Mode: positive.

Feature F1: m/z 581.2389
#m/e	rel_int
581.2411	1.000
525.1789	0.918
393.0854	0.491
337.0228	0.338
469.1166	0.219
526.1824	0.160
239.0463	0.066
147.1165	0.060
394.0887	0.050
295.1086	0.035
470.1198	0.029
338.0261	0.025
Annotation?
Low-mass fragments fit 147.1165 C11H15+. No formula scored well. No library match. RT 1316 s.

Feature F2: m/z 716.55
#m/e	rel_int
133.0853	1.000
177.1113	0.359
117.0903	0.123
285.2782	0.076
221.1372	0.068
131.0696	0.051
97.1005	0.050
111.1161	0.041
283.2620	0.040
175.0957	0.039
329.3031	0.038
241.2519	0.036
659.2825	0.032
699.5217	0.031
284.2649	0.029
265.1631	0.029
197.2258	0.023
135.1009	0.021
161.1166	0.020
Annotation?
Low-mass fragments fit 97.1005 C7H13+. No formula scored well. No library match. RT 1335 s.

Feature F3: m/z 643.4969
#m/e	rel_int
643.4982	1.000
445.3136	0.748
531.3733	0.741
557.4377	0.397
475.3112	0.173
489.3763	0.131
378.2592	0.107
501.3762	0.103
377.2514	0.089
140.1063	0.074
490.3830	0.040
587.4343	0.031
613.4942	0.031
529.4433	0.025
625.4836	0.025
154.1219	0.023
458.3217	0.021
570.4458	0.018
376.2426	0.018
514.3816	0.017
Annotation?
No formula scored well. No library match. RT 1345 s.

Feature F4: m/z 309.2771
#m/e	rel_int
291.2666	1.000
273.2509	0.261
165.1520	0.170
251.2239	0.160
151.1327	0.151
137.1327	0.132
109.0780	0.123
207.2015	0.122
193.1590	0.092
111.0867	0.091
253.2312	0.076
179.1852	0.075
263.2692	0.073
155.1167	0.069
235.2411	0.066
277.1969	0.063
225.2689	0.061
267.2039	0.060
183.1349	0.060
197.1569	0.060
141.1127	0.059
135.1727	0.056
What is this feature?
Low-mass fragments fit 137.1327 C10H17+. No formula scored well. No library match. RT 1351 s.

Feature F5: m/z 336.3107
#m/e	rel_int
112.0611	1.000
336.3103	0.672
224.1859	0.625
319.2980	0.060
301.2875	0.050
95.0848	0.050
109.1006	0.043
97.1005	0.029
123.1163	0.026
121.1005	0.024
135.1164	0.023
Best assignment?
Low-mass fragments fit 95.0848 C7H11+. No formula scored well. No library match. RT 1384 s.

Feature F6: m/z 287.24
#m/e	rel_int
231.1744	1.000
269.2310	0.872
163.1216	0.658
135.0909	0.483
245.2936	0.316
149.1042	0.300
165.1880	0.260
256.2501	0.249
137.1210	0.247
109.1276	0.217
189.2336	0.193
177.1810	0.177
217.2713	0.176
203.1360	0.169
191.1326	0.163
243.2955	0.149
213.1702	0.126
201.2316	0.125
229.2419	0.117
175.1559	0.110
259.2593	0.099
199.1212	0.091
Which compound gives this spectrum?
No formula scored well. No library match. RT 1404 s.

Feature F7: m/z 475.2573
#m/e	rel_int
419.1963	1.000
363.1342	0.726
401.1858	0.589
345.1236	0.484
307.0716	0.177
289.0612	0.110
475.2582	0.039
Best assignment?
No formula scored well. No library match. RT 1435 s.

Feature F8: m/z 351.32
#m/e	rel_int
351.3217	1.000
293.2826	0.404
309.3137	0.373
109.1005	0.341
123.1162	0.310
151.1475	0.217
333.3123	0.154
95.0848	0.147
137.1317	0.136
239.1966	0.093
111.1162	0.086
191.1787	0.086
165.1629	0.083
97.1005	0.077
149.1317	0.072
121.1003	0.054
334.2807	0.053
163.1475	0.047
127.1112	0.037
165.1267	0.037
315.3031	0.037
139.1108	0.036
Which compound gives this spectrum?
Low-mass fragments fit 151.1475 C11H19+, 149.1317 C11H17+, 137.1317 C10H17+, 123.1162 C9H15+, 121.1003 C9H13+, 111.1162 C8H15+, 109.1005 C8H13+, 97.1005 C7H13+, 95.0848 C7H11+. No formula scored well. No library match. RT 1459 s.

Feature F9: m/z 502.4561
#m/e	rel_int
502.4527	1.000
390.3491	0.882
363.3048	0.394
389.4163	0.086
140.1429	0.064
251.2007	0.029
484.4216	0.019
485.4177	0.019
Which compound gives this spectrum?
Low-mass fragments fit 140.1429 C9H18N+. No formula scored well. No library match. RT 1468 s.

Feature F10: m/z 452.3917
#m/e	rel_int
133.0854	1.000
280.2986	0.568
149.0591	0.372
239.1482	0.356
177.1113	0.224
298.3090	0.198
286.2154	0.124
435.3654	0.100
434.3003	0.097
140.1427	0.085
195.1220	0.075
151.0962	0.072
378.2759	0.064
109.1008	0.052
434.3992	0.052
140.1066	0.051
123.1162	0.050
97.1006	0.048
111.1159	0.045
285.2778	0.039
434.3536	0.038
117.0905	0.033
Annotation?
Low-mass fragments fit 140.1427 C9H18N+, 140.1066 C8H14NO+, 123.1162 C9H15+, 109.1008 C8H13+. No formula scored well. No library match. RT 1469 s.

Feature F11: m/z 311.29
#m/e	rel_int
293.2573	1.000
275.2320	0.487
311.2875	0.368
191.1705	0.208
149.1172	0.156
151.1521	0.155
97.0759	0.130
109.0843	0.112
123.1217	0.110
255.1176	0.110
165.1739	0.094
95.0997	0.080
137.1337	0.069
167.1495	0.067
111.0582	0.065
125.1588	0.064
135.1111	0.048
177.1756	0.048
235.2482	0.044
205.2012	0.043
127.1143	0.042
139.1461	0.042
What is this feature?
Low-mass fragments fit 97.0759 C5H9N2+. No formula scored well. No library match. RT 1496 s.

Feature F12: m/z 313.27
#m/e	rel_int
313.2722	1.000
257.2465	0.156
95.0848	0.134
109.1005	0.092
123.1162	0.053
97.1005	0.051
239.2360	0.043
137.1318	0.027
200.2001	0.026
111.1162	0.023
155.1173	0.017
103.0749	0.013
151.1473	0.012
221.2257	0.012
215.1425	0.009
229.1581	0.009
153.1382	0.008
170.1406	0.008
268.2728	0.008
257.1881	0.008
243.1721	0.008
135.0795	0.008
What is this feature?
Low-mass fragments fit 111.1162 C8H15+, 109.1005 C8H13+, 97.1005 C7H13+, 95.0848 C7H11+. No formula scored well. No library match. RT 1499 s.

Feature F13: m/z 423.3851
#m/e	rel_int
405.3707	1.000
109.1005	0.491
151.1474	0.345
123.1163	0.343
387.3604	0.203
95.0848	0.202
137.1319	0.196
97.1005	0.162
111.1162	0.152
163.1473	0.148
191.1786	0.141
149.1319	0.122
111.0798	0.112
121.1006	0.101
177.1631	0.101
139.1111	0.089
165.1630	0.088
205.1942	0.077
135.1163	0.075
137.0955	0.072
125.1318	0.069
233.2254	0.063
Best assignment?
Low-mass fragments fit 165.1630 C12H21+, 163.1473 C12H19+, 151.1474 C11H19+, 149.1319 C11H17+, 137.1319 C10H17+, 135.1163 C10H15+, 125.1318 C9H17+, 123.1163 C9H15+, 121.1006 C9H13+, 111.1162 C8H15+, 109.1005 C8H13+, 97.1005 C7H13+, 95.0848 C7H11+. No formula scored well. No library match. RT 1511 s.

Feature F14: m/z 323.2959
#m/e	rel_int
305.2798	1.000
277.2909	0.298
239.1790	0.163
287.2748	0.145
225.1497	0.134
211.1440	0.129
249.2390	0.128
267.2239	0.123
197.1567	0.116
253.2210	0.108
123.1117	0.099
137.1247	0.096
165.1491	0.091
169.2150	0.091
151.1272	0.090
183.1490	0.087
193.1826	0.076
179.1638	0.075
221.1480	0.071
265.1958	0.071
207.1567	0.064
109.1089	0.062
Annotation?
No formula scored well. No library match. RT 1516 s.

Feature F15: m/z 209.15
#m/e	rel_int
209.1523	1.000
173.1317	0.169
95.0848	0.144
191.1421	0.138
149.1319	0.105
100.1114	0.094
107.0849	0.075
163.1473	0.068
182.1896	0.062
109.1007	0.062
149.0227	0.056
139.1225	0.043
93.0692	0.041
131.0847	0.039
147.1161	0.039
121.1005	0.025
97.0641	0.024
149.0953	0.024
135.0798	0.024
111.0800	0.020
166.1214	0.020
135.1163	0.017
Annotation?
Low-mass fragments fit 139.1225 C8H15N2+, 135.1163 C10H15+, 100.1114 C6H14N+. No formula scored well. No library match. RT 1525 s.

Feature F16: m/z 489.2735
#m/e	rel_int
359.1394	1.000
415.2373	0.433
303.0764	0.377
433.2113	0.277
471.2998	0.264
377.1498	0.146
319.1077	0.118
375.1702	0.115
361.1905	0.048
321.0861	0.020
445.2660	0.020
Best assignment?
No formula scored well. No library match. RT 1527 s.

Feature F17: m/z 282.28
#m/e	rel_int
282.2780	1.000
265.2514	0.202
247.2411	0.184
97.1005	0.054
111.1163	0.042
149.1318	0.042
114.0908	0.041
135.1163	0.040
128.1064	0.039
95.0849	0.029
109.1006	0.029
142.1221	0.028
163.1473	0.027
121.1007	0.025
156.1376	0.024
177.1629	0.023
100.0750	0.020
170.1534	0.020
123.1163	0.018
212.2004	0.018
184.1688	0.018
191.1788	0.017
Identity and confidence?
Low-mass fragments fit 123.1163 C9H15+, 111.1163 C8H15+, 109.1006 C8H13+, 97.1005 C7H13+, 95.0849 C7H11+. No formula scored well. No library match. RT 1550 s.

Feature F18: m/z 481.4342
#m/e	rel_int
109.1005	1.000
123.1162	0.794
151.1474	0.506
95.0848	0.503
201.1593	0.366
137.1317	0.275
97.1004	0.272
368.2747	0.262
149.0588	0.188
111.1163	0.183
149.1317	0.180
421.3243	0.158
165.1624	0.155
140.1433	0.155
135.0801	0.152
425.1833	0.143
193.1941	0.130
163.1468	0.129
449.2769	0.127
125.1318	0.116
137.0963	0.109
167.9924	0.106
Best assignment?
Low-mass fragments fit 165.1624 C12H21+, 163.1468 C12H19+, 151.1474 C11H19+, 149.1317 C11H17+, 140.1433 C9H18N+, 137.1317 C10H17+, 137.0963 C9H13O+, 135.0801 C9H11O+, 125.1318 C9H17+, 123.1162 C9H15+, 111.1163 C8H15+, 109.1005 C8H13+, 97.1004 C7H13+, 95.0848 C7H11+. No formula scored well. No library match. RT 1553 s.

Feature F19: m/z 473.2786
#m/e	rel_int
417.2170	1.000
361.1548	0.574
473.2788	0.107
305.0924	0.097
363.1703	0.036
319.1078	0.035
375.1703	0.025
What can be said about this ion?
No formula scored well. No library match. RT 1583 s.

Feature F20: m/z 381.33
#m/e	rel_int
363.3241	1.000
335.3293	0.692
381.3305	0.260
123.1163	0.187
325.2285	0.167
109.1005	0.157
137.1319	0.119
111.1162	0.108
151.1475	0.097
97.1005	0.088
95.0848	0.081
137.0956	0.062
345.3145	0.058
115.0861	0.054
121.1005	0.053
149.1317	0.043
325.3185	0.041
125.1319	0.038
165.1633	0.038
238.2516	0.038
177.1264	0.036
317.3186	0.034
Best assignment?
Low-mass fragments fit 151.1475 C11H19+, 137.1319 C10H17+, 123.1163 C9H15+, 121.1005 C9H13+, 115.0861 C5H11N2O+, 111.1162 C8H15+, 109.1005 C8H13+, 97.1005 C7H13+, 95.0848 C7H11+. No formula scored well. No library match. RT 1587 s.

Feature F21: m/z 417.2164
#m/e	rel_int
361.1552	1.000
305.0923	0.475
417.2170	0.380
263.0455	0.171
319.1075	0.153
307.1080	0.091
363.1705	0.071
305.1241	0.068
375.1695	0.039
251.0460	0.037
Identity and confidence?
No formula scored well. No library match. RT 1594 s.

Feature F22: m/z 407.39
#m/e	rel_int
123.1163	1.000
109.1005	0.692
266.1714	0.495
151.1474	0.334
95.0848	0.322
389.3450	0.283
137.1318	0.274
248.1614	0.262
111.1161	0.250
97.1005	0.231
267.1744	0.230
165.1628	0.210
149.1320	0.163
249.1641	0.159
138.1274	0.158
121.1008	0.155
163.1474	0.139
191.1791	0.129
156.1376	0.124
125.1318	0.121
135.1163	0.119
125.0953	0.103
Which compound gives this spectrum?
Low-mass fragments fit 165.1628 C12H21+, 163.1474 C12H19+, 151.1474 C11H19+, 149.1320 C11H17+, 138.1274 C9H16N+, 137.1318 C10H17+, 135.1163 C10H15+, 125.1318 C9H17+, 123.1163 C9H15+, 121.1008 C9H13+, 111.1161 C8H15+, 109.1005 C8H13+, 97.1005 C7H13+, 95.0848 C7H11+. No formula scored well. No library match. RT 1611 s.

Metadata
Organism: Homo sapiens
Instrument: LTQ Orbitrap Velos
Study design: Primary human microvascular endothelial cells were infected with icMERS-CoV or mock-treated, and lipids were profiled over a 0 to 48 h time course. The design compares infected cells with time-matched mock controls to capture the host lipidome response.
Sample metadata: time: 48 h; treatment: icMERS-CoV infection; material: primary human microvascular endothelial cells; method: lipidomics, positive mode, HSS T3 column, LTQ Orbitrap Velos; extract: MPLEx chloroform phase (lipids)
Title: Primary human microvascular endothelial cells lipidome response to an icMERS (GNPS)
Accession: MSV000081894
